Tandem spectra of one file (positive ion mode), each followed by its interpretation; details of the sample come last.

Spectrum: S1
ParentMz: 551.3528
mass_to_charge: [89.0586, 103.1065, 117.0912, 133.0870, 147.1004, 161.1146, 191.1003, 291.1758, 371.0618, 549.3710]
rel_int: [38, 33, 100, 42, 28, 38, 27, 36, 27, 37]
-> Small ions: 89.0586 C4H9O2+. Often a marker: 89.0586 (polyethylene glycol unit); isomers are possible. Retention time: 5.3 min.

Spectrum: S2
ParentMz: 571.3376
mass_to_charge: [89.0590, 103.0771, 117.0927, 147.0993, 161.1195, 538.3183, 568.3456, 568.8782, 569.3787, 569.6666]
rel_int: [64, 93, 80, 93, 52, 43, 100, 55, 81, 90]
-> Small ions: 103.0771 C5H11O2+, 89.0590 C4H9O2+. Often a marker: 89.0590 (polyethylene glycol unit); isomers are possible. Retention time: 5.5 min.

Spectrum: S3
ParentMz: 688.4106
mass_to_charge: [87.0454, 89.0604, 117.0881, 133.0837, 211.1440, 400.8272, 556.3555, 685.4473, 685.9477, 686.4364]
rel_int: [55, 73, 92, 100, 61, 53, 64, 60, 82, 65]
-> Small ions: 89.0604 C4H9O2+, 87.0454 C4H7O2+. Often a marker: 89.0604 (polyethylene glycol unit); isomers are possible. Retention time: 5.7 min.

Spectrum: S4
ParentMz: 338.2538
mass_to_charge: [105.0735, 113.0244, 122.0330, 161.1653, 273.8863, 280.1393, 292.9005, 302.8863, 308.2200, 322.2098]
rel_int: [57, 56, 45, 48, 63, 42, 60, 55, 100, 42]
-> Small ions: 161.1653 C8H21N2O+, 113.0244 C5H5O3+. Retention time: 6.0 min.

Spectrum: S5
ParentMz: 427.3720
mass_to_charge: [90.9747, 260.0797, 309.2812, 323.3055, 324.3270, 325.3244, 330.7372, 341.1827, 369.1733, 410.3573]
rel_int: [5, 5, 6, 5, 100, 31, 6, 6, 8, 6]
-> Tentative formulas, best first: C28H47N2O+ (score 0.08, explains 43%). Retention time: 6.4 min.

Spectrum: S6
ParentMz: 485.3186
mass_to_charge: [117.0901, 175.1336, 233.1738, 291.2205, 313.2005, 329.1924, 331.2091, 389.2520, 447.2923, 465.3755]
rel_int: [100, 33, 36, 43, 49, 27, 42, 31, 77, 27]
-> Unassigned. Retention time: 6.6 min.

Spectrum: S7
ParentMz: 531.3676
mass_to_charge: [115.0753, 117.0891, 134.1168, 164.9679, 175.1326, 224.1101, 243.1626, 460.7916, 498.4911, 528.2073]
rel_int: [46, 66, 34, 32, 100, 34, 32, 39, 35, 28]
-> Small ions: 134.1168 C6H16NO2+. Retention time: 7.0 min.

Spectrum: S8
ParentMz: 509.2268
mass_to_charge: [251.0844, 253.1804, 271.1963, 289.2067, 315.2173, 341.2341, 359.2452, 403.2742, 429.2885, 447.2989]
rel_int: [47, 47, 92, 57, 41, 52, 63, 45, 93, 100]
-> No confident match or formula. Retention time: 7.1 min.

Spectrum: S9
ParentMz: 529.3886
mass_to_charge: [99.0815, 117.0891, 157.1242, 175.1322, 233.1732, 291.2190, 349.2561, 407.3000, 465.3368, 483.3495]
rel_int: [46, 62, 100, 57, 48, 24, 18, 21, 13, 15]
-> Precursor loses C2H6O to 483.3495. Small ions: 157.1242 C9H17O2+. Retention time: 7.8 min.

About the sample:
Organism or sample type: Homo sapiens
MS platform: maXis
Study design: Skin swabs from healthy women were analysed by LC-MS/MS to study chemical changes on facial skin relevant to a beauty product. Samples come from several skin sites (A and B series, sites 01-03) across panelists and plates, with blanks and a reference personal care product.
Method: C18 reverse phase, ESI positive, maXis
Clinical group: healthy
Extract: ethanol-water 1:1
Material: facial skin swab
Dataset: Shiseido skin samples
